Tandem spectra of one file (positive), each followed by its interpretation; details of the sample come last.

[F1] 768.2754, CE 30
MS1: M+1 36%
61.0289/4
69.0340/8 C4H5O+
81.0339/9 C5H5O+
81.0661/4
85.0285/31 C4H5O2+
97.0283/46 C5H5O2+
99.0441/12 C5H7O2+
109.0285/10 C6H5O2+
127.0387/34 C6H7O3+
145.0494/100 C6H9O4+
146.0537/4
169.0500/5 C8H9O4+
187.0594/8 C8H11O5+
205.0705/96 C8H13O6+
206.0747/5
367.1231/14 C14H23O11+
550.7615/4
764.0536/5
Annotation: Likely formula C28H46O23 ([M+NH4]+, ion C28H50NO23+). RT = 2.6 min

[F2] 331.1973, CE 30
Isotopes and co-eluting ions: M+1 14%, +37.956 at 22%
68.9624/17
70.0658/15 C4H8N+
83.0606/43 C4H7N2+
84.0445/49 C4H6NO+
84.0810/17 C5H10N+
86.0965/82 C5H12N+
90.0549/60 C3H8NO2+
98.9841/100
101.0711/15 C4H9N2O+
129.0660/22 C5H9N2O2+
196.1444/63 C10H18N3O+
197.1286/75 C10H17N2O2+
214.1550/17 C10H20N3O2+
224.1404/19
225.1238/23 C11H17N2O3+
242.1511/14
313.1876/64 C14H25N4O4+ (loss of H2O)
331.1943/15 C14H27N4O5+ (precursor)
Annotation: Likely formula C14H26N4O5 ([M+H]+, ion C14H27N4O5+). RT = 1.0 min.
Ranked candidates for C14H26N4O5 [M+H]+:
  Gln-Leu-Ala, CC(C)CC(NC(=O)C(N)CCC(N)=O)C(=O)NC(C)C(=O)O, p=0.15
  Gln-Ile-Ala, CCC(C)C(NC(=O)C(N)CCC(N)=O)C(=O)NC(C)C(=O)O, p=0.06
  something else, p=0.79

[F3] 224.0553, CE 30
58.0658/14
60.0814/6
68.9587/6
79.0545/12 C6H7+
91.0543/5 C7H7+
93.0699/35 C7H9+
121.0647/17 C8H9O+
155.9746/9
162.0549/100 C9H8NO2+ (loss of CH2O3)
165.0545/41 C9H9O3+ (loss of CHNO2)
177.9566/6
200.9722/12
206.1034/5
Annotation: Tentative composition C10H10NO5+. The call may need more than this one scan. The spectrum may be mixed. RT = 2.5 min.
Ranked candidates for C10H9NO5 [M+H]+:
  2,3-dihydro-3,5-dihydroxy-2-oxo-3-indoleacetic acid, O=C(O)CC1(O)C(=O)Nc2ccc(O)cc21, p=0.26
  something else, p=0.74

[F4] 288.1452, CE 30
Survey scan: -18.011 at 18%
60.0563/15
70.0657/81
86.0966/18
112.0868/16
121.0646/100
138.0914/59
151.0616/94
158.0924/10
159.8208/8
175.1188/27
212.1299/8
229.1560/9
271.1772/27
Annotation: Tentative formulas, best first: C14H18N5O2+ (80% of fragment height). If right, neutral C14H17N5O2, [M+H]+. Assuming C14H18N5O2+: main product ions: 158.0924 C6H12N3O2+, 151.0616 C6H7N4O+, 138.0914 C8H12NO+, 121.0646 C8H9O+, 112.0868 C5H10N3+, 86.0966 C5H12N+, 70.0657 C4H8N+. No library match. RT = 1.6 min

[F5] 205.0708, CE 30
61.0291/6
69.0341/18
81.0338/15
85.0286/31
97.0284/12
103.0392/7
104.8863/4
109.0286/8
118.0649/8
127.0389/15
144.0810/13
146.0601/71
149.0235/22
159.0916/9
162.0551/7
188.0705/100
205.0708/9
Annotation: Tentative composition C8H13O6+. The call may need more than this one scan. Much of the strong signal is not assigned to this ion. The spectrum may be mixed. RT = 2.2 min

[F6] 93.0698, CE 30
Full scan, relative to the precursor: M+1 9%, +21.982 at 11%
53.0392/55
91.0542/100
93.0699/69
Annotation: Ion formula C7H9+; adduct and structure open. RT = 1.5 min

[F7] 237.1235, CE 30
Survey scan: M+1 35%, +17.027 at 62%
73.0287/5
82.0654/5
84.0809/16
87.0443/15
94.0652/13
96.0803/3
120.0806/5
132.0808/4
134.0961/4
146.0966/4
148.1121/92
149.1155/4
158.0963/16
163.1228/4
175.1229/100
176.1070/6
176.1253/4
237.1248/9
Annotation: By mass alone: 158.0963 C11H12N+, 148.1121 C10H14N+, 94.0652 C6H8N+, 87.0443 C4H7O2+, 84.0809 C5H10N+. Often a marker: 84.0809 (lysine or pipecolate immonium); isomers are possible. No confident formula. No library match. RT = 4.1 min

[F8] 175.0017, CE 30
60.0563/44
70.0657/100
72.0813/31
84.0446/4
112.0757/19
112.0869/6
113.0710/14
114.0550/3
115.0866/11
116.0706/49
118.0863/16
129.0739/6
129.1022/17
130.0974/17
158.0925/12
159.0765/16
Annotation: Tentative composition C5H4KN4O+. This ion alone may not settle the call. Much of the strong signal is not assigned to this ion. The spectrum may be mixed. RT = 0.9 min

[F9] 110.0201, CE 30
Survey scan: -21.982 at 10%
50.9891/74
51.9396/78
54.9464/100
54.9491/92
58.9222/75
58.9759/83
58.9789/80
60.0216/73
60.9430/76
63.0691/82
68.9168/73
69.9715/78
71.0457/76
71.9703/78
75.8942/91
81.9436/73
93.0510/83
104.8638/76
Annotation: Reads as inorganic or metal-containing ion. RT = 3.4 min

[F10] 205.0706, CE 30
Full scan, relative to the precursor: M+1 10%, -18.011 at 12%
61.0290/14 C2H5O2+
69.0340/43 C4H5O+
81.0337/32 C5H5O+
84.0446/23
85.0286/93 C4H5O2+
85.0479/20
97.0284/33 C5H5O2+
99.0440/17 C5H7O2+
109.0284/34 C6H5O2+ (loss of C2H8O4)
114.0550/10
115.0583/18
127.0389/35 C6H7O3+ (loss of C2H6O3)
130.0498/15
131.0534/22
141.0741/11
143.0535/24
187.0795/100
205.0704/12 C8H13O6+ (precursor)
Annotation: Tentative composition C8H13O6+. RT = 1.3 min

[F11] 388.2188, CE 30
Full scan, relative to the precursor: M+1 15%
83.0606/43 C4H7N2+
84.0445/90 C4H6NO+
86.0965/39 C5H12N+
128.0816/40 C5H10N3O+
129.0656/71 C5H9N2O2+
132.1014/30 C6H14NO2+
197.1283/19 C10H17N2O2+
211.1188/31 C9H15N4O2+
212.1030/20 C9H14N3O3+
239.1140/29 C10H15N4O3+
240.0977/100 C10H14N3O4+
243.1334/27 C11H19N2O4+
257.1241/15 C10H17N4O4+
353.1814/16 C16H25N4O5+ (loss of H2O + NH3)
354.1660/15
370.2079/86 C16H28N5O5+ (loss of H2O)
371.1913/39 C16H27N4O6+ (loss of NH3)
388.2208/32 C16H30N5O6+ (precursor)
Annotation: Tentatively Gln-Gln-Ile, CCC(C)C(NC(=O)C(CCC(N)=O)NC(=O)C(N)CCC(N)=O)C(=O)O or a related isomer (C16H29N5O6, [M+H]+). RT = 4.1 min.
Ranked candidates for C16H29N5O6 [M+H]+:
  Gln-Gln-Leu, CC(C)CC(NC(=O)C(CCC(N)=O)NC(=O)C(N)CCC(N)=O)C(=O)O, p=0.28
  Gln-Gln-Ile, CCC(C)C(NC(=O)C(CCC(N)=O)NC(=O)C(N)CCC(N)=O)C(=O)O, p=0.15
  something else, p=0.57

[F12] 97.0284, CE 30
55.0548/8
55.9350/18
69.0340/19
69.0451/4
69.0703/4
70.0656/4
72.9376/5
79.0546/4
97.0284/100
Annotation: Neutral losses: CO to 69.0340. By mass alone: 69.0340 C4H5O+. No confident formula. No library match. The spectrum may be mixed. RT = 2.6 min

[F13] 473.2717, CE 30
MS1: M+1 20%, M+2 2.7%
72.0814/10 C4H10N+
84.0446/20 C4H6NO+
86.0965/100 C5H12N+
87.0553/12 C3H7N2O+
101.0709/40 C4H9N2O+
132.0767/16 C4H10N3O2+
183.1119/21
209.0554/9 C9H9N2O4+
226.0821/9 C9H12N3O4+
228.1344/64 C10H18N3O3+
229.1189/25
243.1094/19 C9H15N4O4+
246.1447/52 C10H20N3O4+
259.1186/11
302.1258/10
345.1305/96
356.1929/32 C15H26N5O5+
473.2733/45 C20H37N6O7+ (precursor)
Annotation: Tentative composition C20H37N6O7+. RT = 4.4 min

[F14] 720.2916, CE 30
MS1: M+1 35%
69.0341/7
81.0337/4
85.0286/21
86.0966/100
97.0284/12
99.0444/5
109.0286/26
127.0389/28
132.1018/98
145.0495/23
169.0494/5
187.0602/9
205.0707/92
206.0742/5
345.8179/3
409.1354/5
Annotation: By mass alone: 145.0495 C6H9O4+, 132.1018 C6H14NO2+, 127.0389 C6H7O3+, 109.0286 C6H5O2+, 99.0444 C5H7O2+, 97.0284 C5H5O2+, 86.0966 C5H12N+, 85.0286 C4H5O2+, 69.0341 C4H5O+. Often a marker: 86.0966 (leucine or isoleucine immonium); isomers are possible. No confident formula. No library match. RT = 1.6 min

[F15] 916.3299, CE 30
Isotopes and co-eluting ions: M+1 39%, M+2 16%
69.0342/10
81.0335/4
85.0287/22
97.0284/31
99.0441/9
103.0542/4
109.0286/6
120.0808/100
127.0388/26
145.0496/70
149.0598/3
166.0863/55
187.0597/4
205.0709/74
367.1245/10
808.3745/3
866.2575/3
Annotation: By mass alone: 145.0496 C6H9O4+, 127.0388 C6H7O3+, 120.0808 C8H10N+, 109.0286 C6H5O2+, 99.0441 C5H7O2+, 97.0284 C5H5O2+, 85.0287 C4H5O2+. Often a marker: 120.0808 (phenylalanine immonium); isomers are possible. No confident formula. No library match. RT = 2.6 min

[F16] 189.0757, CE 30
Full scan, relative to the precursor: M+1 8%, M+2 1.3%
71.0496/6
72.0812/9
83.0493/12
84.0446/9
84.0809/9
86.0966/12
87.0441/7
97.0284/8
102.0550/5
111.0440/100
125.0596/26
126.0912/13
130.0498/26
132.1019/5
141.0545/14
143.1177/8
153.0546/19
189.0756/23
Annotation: Neutral losses: 2 H2O to 153.0546, CH2O2 + H2O to 125.0596. By mass alone: 141.0545 C7H9O3+, 130.0498 C5H8NO3+, 126.0912 C7H12NO+, 125.0596 C7H9O2+, 111.0440 C6H7O2+, 97.0284 C5H5O2+, 87.0441 C4H7O2+, 84.0809 C5H10N+, 84.0446 C4H6NO+, 83.0493 C5H7O+, 71.0496 C4H7O+. No confident formula. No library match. RT = 1.3 min

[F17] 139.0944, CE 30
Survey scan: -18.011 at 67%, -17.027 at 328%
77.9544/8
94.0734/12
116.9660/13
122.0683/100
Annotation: Tentative composition C8H12NO+. What was isolated is the M+1 isotope of that ion. RT = 1.5 min

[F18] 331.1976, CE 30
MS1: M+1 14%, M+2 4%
83.0607/33 C4H7N2+
84.0448/36 C4H6NO+
86.0965/63 C5H12N+
90.0550/54 C3H8NO2+
98.9841/100
101.0710/15 C4H9N2O+
129.0655/17 C5H9N2O2+
174.9923/12
176.9888/14
196.1448/71 C10H18N3O+
197.1285/55 C10H17N2O2+
214.1551/22 C10H20N3O2+
224.1391/22 C11H18N3O2+
225.1239/28 C11H17N2O3+
242.1499/16 C11H20N3O3+ (loss of C3H7NO2)
313.1873/66 C14H25N4O4+ (loss of H2O)
314.1715/12 C14H24N3O5+ (loss of NH3)
331.1972/16 C14H27N4O5+ (precursor)
Annotation: Likely formula C14H26N4O5 ([M+H]+, ion C14H27N4O5+). RT = 3.4 min.
Ranked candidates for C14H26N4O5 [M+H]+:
  Gln-Leu-Ala, CC(C)CC(NC(=O)C(N)CCC(N)=O)C(=O)NC(C)C(=O)O, p=0.19
  something else, p=0.81

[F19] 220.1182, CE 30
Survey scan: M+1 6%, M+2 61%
57.0705/10 C4H9+
83.0493/22 C5H7O+
85.0649/8 C5H9O+
87.0444/7 C4H7O2+
88.0472/7
90.0549/75 C3H8NO2+
103.0392/11 C4H7O3+
111.0441/100 C6H7O2+
165.0909/10
171.0813/6
184.0967/14 C9H14NO3+ (loss of 2 H2O)
202.1070/20 C9H16NO4+ (loss of H2O)
205.1595/16
220.1184/21 C9H18NO5+ (precursor)
Annotation: [M+H]+ of C9H17NO5, probably pantothenic acid, CC(C)(CO)C(O)C(=O)NCCC(=O)O. RT = 3.9 min.
Ranked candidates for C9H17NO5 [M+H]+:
  pantothenic acid, CC(C)(CO)C(O)C(=O)NCCC(=O)O, p=0.77
  something else, p=0.23

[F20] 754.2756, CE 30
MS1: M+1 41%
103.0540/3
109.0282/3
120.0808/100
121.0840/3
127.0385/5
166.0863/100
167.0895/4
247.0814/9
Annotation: Tentative formulas, best first: C31H48NO20+ (76% of fragment height); C44H40N3O9+ (81% of fragment height). If right, neutral C31H44O20, [M+NH4]+. Assuming C31H48NO20+: peaks explained: 247.0814 C10H15O7+, 166.0863 C9H12NO2+, 127.0385 C6H7O3+. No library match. RT = 2.7 min

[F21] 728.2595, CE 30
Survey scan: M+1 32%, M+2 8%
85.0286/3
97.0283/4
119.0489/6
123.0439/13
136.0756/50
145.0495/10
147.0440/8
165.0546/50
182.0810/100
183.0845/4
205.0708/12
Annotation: By mass alone: 136.0756 C8H10NO+, 123.0439 C7H7O2+. Often a marker: 136.0756 (tyrosine immonium); isomers are possible. No confident formula. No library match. RT = 1.4 min

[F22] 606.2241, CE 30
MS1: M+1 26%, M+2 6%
69.0340/18 C4H5O+
71.0496/7 C4H7O+
73.0288/5 C3H5O2+
81.0338/7 C5H5O+
85.0285/28 C4H5O2+
91.0466/3
97.0285/42 C5H5O2+
99.0443/11 C5H7O2+
109.0285/7 C6H5O2+
115.0389/3
127.0390/37 C6H7O3+
145.0496/88 C6H9O4+
205.0708/100 C8H13O6+
210.1969/3
258.1134/3
442.9364/5
Annotation: Likely formula C22H36O18 ([M+NH4]+, ion C22H40NO18+). RT = 2.1 min

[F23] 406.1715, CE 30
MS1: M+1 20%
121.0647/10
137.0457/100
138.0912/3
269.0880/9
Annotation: By mass alone: 137.0457 C5H5N4O+, 121.0647 C8H9O+. Tentative formulas, best first: C18H24N5O6+ (94% of fragment height). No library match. RT = 1.5 min

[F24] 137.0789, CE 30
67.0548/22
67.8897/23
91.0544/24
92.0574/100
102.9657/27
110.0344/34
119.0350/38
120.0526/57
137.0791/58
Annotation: Ion formula C8H10NO+; adduct and structure open. What was isolated is the M+1 isotope of that ion. The spectrum may be mixed. RT = 1.3 min

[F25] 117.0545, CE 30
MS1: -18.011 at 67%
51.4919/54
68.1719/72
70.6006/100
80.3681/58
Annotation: Tentative composition C5H9O3+. This scan alone may not settle the call. Much of the strong signal is not assigned to this ion. RT = 1.5 min

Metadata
Mass spectrometer: Thermo Scientific Q Exactive Plus
Accession: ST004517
